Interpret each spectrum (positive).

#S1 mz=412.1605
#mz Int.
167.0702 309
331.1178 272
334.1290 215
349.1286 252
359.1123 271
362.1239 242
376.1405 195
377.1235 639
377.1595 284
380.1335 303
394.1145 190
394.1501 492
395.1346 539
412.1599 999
Best ion formula, uncertain: C19H26NO9+. Estimated probability 0.76. RT 227 s.
Peaks: m/z 167.0702 C9H11O3+; m/z 331.1178 C18H19O6+ (CH7NO3 lost); m/z 334.1290 C17H20NO6+ (C2H6O3 lost); m/z 349.1286 C18H21O7+ (CH5NO2 lost); m/z 359.1123 C19H19O7+ (2 H2O + NH3 lost); m/z 362.1239 C18H20NO7+ (CH6O2 lost); m/z 377.1235 C19H21O8+ (H2O + NH3 lost); m/z 380.1335 C18H22NO8+ (CH4O lost); m/z 394.1501 C19H24NO8+ (H2O lost); m/z 412.1599 precursor

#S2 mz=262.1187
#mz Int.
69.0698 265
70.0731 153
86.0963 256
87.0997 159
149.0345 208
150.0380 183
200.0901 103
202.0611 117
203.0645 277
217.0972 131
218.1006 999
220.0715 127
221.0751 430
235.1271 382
Ion formula C13H16N3O3+; adduct and structure open. Much of the strong signal is not assigned to this ion. RT 230 s.

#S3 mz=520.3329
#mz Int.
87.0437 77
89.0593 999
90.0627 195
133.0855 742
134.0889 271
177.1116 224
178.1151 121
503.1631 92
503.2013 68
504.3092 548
Likely undecaethylene glycol, OCCOCCOCCOCCOCCOCCOCCOCCOCCOCCOCCO (C22H46O12, [M+NH4]+). Likely class: Organooxygen compounds. A better scan would help confirm this. Estimated probability 0.77. RT 231 s.
Possible structures for C22H46O12 [M+NH4]+ (probability): 0.77 undecaethylene glycol, OCCOCCOCCOCCOCCOCCOCCOCCOCCOCCOCCO; 0.04 CCOC(O)COCCOCCOCCOCCOCCOCCOCCOCCOCCO; 0.19 other
Peaks: m/z 87.0437 C4H7O2+; m/z 89.0593 C4H9O2+ from *CCOCCO; m/z 133.0855 C6H13O3+ from *CCOCCOCCO; m/z 177.1116 C8H17O4+ from *CCOCCOCCOCCO

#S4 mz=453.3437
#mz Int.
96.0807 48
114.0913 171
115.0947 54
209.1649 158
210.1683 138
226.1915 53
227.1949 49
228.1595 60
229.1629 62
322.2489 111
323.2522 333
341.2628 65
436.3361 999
Best ion formula, uncertain: C24H45N4O4+. Much of the strong signal is not assigned to this ion. RT 233 s.

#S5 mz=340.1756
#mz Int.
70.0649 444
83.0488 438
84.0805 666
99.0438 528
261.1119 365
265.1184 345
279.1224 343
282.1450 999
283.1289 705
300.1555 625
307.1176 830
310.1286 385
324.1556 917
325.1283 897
Best ion formula, uncertain: C17H26NO6+. Estimated probability 0.51. RT 233 s.
Peaks: m/z 83.0488 C5H7O+; m/z 99.0438 C5H7O2+; m/z 261.1119 C15H17O4+ (C2H9NO2 lost); m/z 279.1224 C15H19O5+ (C2H7NO lost); m/z 282.1450 C15H22O5+•; m/z 300.1555 C15H24O6+•; m/z 310.1286 C15H20NO6+ (C2H6 lost); m/z 324.1556 C17H24O6+•

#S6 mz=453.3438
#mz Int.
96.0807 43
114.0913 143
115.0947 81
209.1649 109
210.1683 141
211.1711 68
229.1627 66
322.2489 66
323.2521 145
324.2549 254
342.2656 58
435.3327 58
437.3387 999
Ion formula C24H45N4O4+; adduct and structure open. A better scan would help confirm this. Much of the strong signal is not assigned to this ion. RT 234 s.

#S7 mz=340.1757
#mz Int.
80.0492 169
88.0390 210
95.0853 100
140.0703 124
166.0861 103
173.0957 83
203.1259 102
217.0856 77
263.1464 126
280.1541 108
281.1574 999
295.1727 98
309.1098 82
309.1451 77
Ion formula C17H26NO6+; adduct and structure open. A better scan would help confirm this. Much of the strong signal is not assigned to this ion. RT 238 s.

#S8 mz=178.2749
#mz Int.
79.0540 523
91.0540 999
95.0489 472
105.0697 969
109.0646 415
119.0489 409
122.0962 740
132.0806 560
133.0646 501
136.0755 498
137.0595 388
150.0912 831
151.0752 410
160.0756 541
No annotation. RT 242 s.

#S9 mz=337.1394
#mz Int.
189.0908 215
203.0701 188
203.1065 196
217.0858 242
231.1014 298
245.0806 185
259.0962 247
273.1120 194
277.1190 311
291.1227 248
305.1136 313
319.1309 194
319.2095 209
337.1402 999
Best ion formula, uncertain: C16H21N2O6+. Estimated probability 0.79. RT 243 s.
Peaks: m/z 189.0908 C12H13O2+; m/z 203.0701 C12H11O3+; m/z 203.1065 C13H15O2+; m/z 217.0858 C13H13O3+; m/z 231.1014 C14H15O3+; m/z 245.0806 C14H13O4+ (C2H8N2O2 lost); m/z 259.0962 C15H15O4+ (CH6N2O2 lost); m/z 305.1136 C15H17N2O5+ (CH4O lost); m/z 337.1402 precursor

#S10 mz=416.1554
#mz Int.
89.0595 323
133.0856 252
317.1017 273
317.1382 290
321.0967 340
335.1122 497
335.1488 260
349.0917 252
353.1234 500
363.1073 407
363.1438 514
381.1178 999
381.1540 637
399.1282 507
C18H26NO10+; most likely C18H22O10 as [M+NH4]+. No structure assigned. A better scan would help confirm this. Estimated probability 0.92. RT 245 s.
Peaks: m/z 89.0595 C4H9O2+; m/z 133.0856 C6H13O3+; m/z 317.1017 C17H17O6+ (CH9NO4 lost); m/z 321.0967 C16H17O7+ (C2H9NO3 lost); m/z 335.1122 C17H19O7+ (CH7NO3 lost); m/z 349.0917 C17H17O8+ (CH9NO2 lost); m/z 353.1234 C17H21O8+ (CH5NO2 lost); m/z 363.1073 C18H19O8+ (2 H2O + NH3 lost); m/z 381.1178 C18H21O9+ (H2O + NH3 lost); m/z 399.1282 C18H23O10+ (NH3 lost)

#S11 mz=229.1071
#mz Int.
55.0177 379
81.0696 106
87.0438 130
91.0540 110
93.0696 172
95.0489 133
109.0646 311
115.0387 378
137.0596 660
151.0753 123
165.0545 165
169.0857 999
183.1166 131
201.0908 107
C11H17O5+; most likely C11H16O5 as [M+H]+. No structure assigned. Estimated probability 0.88. RT 245 s.
Peaks: m/z 55.0177 C3H3O+; m/z 81.0696 C6H9+; m/z 87.0438 C4H7O2+; m/z 91.0540 C7H7+; m/z 93.0696 C7H9+; m/z 95.0489 C6H7O+; m/z 109.0646 C7H9O+; m/z 115.0387 C5H7O3+; m/z 137.0596 C8H9O2+ (C3H8O3 lost); m/z 151.0753 C9H11O2+ (C2H6O3 lost); m/z 165.0545 C9H9O3+ (C2H8O2 lost); m/z 169.0857 C9H13O3+ (C2H4O2 lost)

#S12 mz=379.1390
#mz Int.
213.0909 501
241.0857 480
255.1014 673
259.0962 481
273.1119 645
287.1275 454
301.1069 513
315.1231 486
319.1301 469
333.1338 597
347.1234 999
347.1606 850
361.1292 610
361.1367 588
Neutral losses: CH2O2 to 333.1338, CH2O2 + H2O to 315.1231. RT 246 s.

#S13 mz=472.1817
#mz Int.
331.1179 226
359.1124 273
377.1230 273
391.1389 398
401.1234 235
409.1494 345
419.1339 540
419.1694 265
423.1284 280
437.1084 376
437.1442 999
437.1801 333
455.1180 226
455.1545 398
Candidate ion formulas, none certain: C21H30NO11+ (score 0.86, explains 72%). If right, neutral C21H26O11, [M+NH4]+. Assuming C21H30NO11+: assigned ions: 455.1545 C21H27O11+, 437.1442 C21H25O10+, 423.1284 C20H23O10+, 419.1339 C21H23O9+, 409.1494 C20H25O9+, 401.1234 C21H21O8+, 391.1389 C20H23O8+, 377.1230 C19H21O8+, 359.1124 C19H19O7+, 331.1179 C18H19O6+. Neutral losses: NH3 to 455.1545, H2O + NH3 to 437.1442. RT 247 s.

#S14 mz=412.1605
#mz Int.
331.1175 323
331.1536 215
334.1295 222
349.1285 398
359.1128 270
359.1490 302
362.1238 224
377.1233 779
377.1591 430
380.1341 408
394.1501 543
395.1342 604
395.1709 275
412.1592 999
Best ion formula, uncertain: C19H26NO9+. Estimated probability 0.76. RT 248 s.
Peaks: m/z 331.1175 C18H19O6+ (CH7NO3 lost); m/z 349.1285 C18H21O7+ (CH5NO2 lost); m/z 359.1128 C19H19O7+ (2 H2O + NH3 lost); m/z 362.1238 C18H20NO7+ (CH6O2 lost); m/z 377.1233 C19H21O8+ (H2O + NH3 lost); m/z 380.1341 C18H22NO8+ (CH4O lost); m/z 394.1501 C19H24NO8+ (H2O lost); m/z 395.1342 C19H23O9+ (NH3 lost); m/z 412.1592 precursor

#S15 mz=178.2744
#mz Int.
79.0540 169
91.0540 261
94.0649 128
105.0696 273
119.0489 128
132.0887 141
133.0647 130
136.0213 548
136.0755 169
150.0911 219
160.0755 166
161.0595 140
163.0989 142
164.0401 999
Unknown. RT 250 s.

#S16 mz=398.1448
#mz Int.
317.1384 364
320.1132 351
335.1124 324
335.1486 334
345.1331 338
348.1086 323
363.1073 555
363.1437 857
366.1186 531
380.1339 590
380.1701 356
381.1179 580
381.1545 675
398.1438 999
Best ion formula, uncertain: C18H24NO9+. Estimated probability 0.89. RT 251 s.
Peaks: m/z 320.1132 C16H18NO6+ (C2H6O3 lost); m/z 335.1124 C17H19O7+ (CH5NO2 lost); m/z 363.1073 C18H19O8+ (H2O + NH3 lost); m/z 366.1186 C17H20NO8+ (CH4O lost); m/z 380.1339 C18H22NO8+ (H2O lost); m/z 381.1179 C18H21O9+ (NH3 lost); m/z 398.1438 precursor

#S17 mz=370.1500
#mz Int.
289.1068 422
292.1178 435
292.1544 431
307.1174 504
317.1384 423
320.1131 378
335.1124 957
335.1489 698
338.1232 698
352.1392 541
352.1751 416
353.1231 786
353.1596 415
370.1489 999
Best ion formula, uncertain: C17H24NO8+. This ion alone may not settle the call. Estimated probability 0.81. RT 252 s.
Peaks: m/z 289.1068 C16H17O5+ (CH7NO3 lost); m/z 292.1178 C15H18NO5+ (C2H6O3 lost); m/z 292.1544 C16H22NO4+ (CH2O4 lost); m/z 307.1174 C16H19O6+ (CH5NO2 lost); m/z 320.1131 C16H18NO6+ (CH6O2 lost); m/z 335.1124 C17H19O7+ (H2O + NH3 lost); m/z 338.1232 C16H20NO7+ (CH4O lost); m/z 352.1392 C17H22NO7+ (H2O lost); m/z 353.1231 C17H21O8+ (NH3 lost); m/z 370.1489 precursor

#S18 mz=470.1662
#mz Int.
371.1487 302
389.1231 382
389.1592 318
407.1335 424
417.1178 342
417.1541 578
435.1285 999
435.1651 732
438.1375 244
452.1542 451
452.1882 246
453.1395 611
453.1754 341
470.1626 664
Best ion formula, uncertain: C21H28NO11+. Estimated probability 0.88. RT 252 s.
Peaks: m/z 389.1231 C20H21O8+ (CH7NO3 lost); m/z 407.1335 C20H23O9+ (CH5NO2 lost); m/z 417.1178 C21H21O9+ (2 H2O + NH3 lost); m/z 435.1285 C21H23O10+ (H2O + NH3 lost); m/z 438.1375 C20H24NO10+ (CH4O lost); m/z 452.1542 C21H26NO10+ (H2O lost); m/z 453.1395 C21H25O11+ (NH3 lost); m/z 470.1626 precursor

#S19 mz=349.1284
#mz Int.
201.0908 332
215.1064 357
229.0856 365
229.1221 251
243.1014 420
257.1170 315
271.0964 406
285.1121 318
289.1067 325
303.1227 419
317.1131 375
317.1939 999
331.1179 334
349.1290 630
C18H21O7+; most likely C18H20O7 as [M+H]+. No structure assigned. Estimated probability 0.84. RT 260 s.
Peaks: m/z 201.0908 C13H13O2+; m/z 215.1064 C14H15O2+; m/z 229.0856 C14H13O3+; m/z 229.1221 C15H17O2+; m/z 243.1014 C15H15O3+; m/z 257.1170 C16H17O3+ (C2H4O4 lost); m/z 271.0964 C16H15O4+ (C2H6O3 lost); m/z 285.1121 C17H17O4+ (CH2O2 + H2O lost); m/z 289.1067 C16H17O5+ (C2H4O2 lost); m/z 303.1227 C17H19O5+ (CH2O2 lost); m/z 331.1179 C18H19O6+ (H2O lost); m/z 349.1290 precursor

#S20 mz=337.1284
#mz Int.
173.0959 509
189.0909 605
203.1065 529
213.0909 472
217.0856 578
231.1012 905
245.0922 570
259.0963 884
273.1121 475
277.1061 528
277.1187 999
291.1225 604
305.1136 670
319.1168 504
Ion formula C17H21O7+; adduct and structure open. Estimated probability 0.99. RT 260 s.
Peaks: m/z 173.0959 C12H13O+; m/z 189.0909 C12H13O2+; m/z 203.1065 C13H15O2+; m/z 213.0909 C14H13O2+; m/z 217.0856 C13H13O3+; m/z 231.1012 C14H15O3+; m/z 259.0963 C15H15O4+ (C2H6O3 lost); m/z 273.1121 C16H17O4+ (CH2O2 + H2O lost); m/z 277.1061 C15H17O5+ (C2H4O2 lost); m/z 291.1225 C16H19O5+ (CH2O2 lost); m/z 319.1168 C17H19O6+ (H2O lost)

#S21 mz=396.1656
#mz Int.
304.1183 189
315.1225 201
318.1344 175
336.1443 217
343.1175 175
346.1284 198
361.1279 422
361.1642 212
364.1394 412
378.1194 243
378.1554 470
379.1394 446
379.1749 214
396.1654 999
Ion formula C19H26NO8+; adduct and structure open. RT 266 s.

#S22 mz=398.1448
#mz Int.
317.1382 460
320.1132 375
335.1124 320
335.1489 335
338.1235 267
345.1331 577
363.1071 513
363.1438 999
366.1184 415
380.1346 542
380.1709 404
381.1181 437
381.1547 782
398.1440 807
Best ion formula, uncertain: C18H24NO9+. RT 269 s.

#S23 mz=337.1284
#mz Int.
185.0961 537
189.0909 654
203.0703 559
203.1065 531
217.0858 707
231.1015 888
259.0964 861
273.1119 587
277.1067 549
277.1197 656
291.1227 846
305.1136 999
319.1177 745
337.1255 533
Ion formula C17H21O7+; adduct and structure open. Estimated probability 0.99. RT 270 s.
Peaks: m/z 185.0961 C13H13O+; m/z 189.0909 C12H13O2+; m/z 203.0703 C12H11O3+; m/z 203.1065 C13H15O2+; m/z 217.0858 C13H13O3+; m/z 231.1015 C14H15O3+; m/z 259.0964 C15H15O4+ (C2H6O3 lost); m/z 273.1119 C16H17O4+ (CH2O2 + H2O lost); m/z 277.1067 C15H17O5+ (C2H4O2 lost); m/z 291.1227 C16H19O5+ (CH2O2 lost); m/z 319.1177 C17H19O6+ (H2O lost); m/z 337.1255 precursor

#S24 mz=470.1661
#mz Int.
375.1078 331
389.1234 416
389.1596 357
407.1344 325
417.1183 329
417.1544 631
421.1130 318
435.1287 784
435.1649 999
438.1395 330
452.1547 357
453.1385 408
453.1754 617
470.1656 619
Best ion formula, uncertain: C21H28NO11+. RT 270 s.

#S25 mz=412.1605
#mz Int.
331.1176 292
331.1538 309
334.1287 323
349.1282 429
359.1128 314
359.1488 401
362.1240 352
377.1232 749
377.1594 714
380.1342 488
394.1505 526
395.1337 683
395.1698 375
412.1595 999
Best ion formula, uncertain: C19H26NO9+. Estimated probability 0.76. RT 273 s.
Peaks: m/z 331.1176 C18H19O6+ (CH7NO3 lost); m/z 334.1287 C17H20NO6+ (C2H6O3 lost); m/z 349.1282 C18H21O7+ (CH5NO2 lost); m/z 359.1128 C19H19O7+ (2 H2O + NH3 lost); m/z 362.1240 C18H20NO7+ (CH6O2 lost); m/z 377.1232 C19H21O8+ (H2O + NH3 lost); m/z 380.1342 C18H22NO8+ (CH4O lost); m/z 395.1337 C19H23O9+ (NH3 lost); m/z 412.1595 precursor

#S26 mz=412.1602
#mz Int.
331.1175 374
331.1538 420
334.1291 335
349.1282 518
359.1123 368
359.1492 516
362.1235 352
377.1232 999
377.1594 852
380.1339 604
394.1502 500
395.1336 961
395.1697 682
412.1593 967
Best ion formula, uncertain: C19H26NO9+. Estimated probability 0.76. RT 282 s.
Peaks: m/z 331.1175 C18H19O6+ (CH7NO3 lost); m/z 349.1282 C18H21O7+ (CH5NO2 lost); m/z 359.1123 C19H19O7+ (2 H2O + NH3 lost); m/z 362.1235 C18H20NO7+ (CH6O2 lost); m/z 377.1232 C19H21O8+ (H2O + NH3 lost); m/z 380.1339 C18H22NO8+ (CH4O lost); m/z 394.1502 C19H24NO8+ (H2O lost); m/z 395.1336 C19H23O9+ (NH3 lost); m/z 412.1593 precursor

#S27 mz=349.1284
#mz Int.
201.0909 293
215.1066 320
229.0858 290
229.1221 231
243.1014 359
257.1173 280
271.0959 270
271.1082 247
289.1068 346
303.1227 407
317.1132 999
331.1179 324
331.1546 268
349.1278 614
Ion formula C18H21O7+; adduct and structure open. May be an in-source fragment. Estimated probability 1.00. RT 283 s.
Peaks: m/z 201.0909 C13H13O2+; m/z 215.1066 C14H15O2+; m/z 229.0858 C14H13O3+; m/z 229.1221 C15H17O2+; m/z 243.1014 C15H15O3+; m/z 257.1173 C16H17O3+ (C2H4O4 lost); m/z 271.0959 C16H15O4+ (C2H6O3 lost); m/z 289.1068 C16H17O5+ (C2H4O2 lost); m/z 303.1227 C17H19O5+ (CH2O2 lost); m/z 331.1179 C18H19O6+ (H2O lost); m/z 349.1278 precursor

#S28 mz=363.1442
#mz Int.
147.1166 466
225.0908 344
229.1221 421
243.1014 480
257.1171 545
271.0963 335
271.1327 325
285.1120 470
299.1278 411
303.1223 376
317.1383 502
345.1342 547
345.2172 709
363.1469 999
C19H23O7+; most likely C19H22O7 as [M+H]+. No structure assigned. Estimated probability 0.97. RT 285 s.
Peaks: m/z 147.1166 C11H15+; m/z 225.0908 C15H13O2+; m/z 229.1221 C15H17O2+; m/z 243.1014 C15H15O3+; m/z 257.1171 C16H17O3+; m/z 271.0963 C16H15O4+ (C3H8O3 lost); m/z 271.1327 C17H19O3+ (C2H4O4 lost); m/z 285.1120 C17H17O4+ (C2H6O3 lost); m/z 299.1278 C18H19O4+ (CH2O2 + H2O lost); m/z 303.1223 C17H19O5+ (C2H4O2 lost); m/z 317.1383 C18H21O5+ (CH2O2 lost); m/z 363.1469 precursor

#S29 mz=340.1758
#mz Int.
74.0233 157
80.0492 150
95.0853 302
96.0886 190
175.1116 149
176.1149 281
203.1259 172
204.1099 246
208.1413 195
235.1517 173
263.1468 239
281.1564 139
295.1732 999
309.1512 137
Ion formula C17H26NO6+; adduct and structure open. A better scan would help confirm this. Much of the strong signal is not assigned to this ion. RT 286 s.

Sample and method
Instrument: Orbitrap Fusion Lumos
Run details: material: algal extract mixed with marine dissolved organic matter; method: positive mode, MS2, Orbitrap Fusion Lumos
Title: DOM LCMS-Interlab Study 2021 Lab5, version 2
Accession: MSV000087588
